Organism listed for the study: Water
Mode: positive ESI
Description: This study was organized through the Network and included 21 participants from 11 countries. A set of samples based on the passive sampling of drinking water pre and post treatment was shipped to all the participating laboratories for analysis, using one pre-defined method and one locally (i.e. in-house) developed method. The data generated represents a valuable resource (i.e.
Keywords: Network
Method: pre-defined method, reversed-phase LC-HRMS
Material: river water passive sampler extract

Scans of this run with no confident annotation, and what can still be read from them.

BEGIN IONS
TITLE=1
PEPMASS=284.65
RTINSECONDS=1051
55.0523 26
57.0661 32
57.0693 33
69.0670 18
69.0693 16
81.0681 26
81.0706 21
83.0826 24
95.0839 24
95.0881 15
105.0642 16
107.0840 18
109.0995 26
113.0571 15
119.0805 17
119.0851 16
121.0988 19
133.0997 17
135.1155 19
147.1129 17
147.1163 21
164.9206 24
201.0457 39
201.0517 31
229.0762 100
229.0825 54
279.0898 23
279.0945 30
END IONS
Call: Not annotated.

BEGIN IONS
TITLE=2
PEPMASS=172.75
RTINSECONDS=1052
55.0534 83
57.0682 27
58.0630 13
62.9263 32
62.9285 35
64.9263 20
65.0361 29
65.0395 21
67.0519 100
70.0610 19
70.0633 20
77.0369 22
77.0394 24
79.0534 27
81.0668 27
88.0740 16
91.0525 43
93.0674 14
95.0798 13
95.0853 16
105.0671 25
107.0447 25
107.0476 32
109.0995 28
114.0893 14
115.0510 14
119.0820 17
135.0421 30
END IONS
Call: No confident match or formula.

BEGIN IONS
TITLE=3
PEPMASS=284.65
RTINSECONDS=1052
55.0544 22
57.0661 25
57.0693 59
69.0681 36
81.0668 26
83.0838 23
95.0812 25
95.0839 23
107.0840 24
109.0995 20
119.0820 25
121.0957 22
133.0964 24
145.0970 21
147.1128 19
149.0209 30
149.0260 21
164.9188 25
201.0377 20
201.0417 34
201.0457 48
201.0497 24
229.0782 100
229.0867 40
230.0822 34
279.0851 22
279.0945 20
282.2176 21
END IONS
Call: Fragments with one fitting formula: 55.0544 C4H7+.

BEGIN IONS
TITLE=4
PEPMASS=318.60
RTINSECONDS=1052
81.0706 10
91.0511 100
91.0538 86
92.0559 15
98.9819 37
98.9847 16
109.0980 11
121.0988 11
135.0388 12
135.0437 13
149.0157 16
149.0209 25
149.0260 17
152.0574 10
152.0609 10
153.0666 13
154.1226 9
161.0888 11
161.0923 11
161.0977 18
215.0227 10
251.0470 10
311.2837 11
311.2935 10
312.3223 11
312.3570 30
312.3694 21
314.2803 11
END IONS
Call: No confident match or formula.

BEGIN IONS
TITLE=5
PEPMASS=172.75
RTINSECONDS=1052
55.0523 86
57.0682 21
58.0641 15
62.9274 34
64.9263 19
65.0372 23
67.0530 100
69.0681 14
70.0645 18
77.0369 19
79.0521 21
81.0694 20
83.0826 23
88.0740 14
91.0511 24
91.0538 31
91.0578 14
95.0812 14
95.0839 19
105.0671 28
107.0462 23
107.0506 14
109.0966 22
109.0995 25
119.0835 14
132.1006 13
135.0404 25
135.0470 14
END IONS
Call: Not annotated.

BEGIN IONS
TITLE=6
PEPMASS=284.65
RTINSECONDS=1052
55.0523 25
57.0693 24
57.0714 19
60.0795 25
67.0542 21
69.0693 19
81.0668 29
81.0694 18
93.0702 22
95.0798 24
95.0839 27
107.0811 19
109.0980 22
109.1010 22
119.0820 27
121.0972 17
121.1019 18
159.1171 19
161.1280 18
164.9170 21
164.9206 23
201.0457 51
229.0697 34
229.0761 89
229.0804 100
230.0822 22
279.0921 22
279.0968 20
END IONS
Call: Fragments with one fitting formula: 67.0542 C5H7+.

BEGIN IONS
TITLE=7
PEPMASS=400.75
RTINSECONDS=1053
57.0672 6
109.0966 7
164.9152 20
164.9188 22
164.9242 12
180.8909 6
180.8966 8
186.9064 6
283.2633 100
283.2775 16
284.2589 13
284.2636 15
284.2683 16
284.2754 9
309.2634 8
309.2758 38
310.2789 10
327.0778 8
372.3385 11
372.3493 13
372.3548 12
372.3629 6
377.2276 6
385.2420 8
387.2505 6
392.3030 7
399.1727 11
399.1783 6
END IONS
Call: Unknown.

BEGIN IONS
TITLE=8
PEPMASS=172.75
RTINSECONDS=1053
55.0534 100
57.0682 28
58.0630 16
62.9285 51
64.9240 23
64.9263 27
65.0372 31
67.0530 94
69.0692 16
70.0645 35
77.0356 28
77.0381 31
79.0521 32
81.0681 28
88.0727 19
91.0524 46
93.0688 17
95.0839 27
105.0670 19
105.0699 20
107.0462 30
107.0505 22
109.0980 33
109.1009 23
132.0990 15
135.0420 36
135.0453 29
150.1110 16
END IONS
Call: Not annotated.

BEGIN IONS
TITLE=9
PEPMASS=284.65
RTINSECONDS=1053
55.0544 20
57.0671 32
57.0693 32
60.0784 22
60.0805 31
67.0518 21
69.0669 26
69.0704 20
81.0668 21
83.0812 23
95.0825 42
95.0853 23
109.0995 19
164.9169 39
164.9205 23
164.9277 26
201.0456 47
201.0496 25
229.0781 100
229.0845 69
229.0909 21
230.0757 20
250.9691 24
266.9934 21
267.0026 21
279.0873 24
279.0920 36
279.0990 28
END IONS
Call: Fragments with one fitting formula: 60.0805 C3H10N+, 55.0544 C4H7+.

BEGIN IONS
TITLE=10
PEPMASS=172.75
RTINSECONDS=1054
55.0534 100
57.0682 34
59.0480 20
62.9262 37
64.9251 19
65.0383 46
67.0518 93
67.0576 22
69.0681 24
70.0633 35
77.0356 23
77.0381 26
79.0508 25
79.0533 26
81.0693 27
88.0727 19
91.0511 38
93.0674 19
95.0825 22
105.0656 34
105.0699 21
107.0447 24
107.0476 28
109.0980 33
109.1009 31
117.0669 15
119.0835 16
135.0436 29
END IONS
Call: Unknown.

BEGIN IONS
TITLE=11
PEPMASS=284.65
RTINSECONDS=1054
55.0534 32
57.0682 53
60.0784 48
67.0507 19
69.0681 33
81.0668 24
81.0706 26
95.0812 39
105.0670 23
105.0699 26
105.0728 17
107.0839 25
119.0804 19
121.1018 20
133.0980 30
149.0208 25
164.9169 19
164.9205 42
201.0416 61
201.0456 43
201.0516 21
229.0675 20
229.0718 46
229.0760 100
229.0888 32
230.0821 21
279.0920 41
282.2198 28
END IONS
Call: No annotation.

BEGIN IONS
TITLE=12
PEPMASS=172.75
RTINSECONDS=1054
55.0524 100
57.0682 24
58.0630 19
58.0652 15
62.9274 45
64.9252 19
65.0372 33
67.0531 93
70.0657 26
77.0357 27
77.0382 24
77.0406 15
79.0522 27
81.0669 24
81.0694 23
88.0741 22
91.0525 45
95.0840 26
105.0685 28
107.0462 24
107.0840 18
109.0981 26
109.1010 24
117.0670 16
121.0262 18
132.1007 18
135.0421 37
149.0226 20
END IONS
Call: No annotation.

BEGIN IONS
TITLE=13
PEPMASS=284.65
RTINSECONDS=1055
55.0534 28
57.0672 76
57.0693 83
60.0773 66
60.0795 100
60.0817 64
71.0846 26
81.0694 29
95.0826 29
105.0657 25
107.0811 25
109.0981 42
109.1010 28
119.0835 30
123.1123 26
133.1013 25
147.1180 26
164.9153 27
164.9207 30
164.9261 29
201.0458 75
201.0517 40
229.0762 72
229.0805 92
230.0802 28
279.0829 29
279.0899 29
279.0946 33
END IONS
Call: No annotation.

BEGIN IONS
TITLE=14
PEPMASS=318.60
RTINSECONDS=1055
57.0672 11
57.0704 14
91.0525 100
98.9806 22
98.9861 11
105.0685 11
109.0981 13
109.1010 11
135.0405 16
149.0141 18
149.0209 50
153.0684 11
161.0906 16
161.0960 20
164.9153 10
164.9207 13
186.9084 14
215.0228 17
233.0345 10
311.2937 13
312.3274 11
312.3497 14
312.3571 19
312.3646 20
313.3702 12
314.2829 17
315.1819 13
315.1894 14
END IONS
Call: Fragments with one fitting formula: 109.1010 C8H13+, 57.0704 C4H9+.

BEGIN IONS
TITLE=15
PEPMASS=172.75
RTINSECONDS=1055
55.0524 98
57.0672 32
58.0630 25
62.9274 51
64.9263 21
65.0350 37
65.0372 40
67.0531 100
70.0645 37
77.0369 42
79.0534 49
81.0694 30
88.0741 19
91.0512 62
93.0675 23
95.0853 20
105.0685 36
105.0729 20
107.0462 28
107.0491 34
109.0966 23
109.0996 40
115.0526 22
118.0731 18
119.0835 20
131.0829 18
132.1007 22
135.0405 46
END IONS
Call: Unassigned.
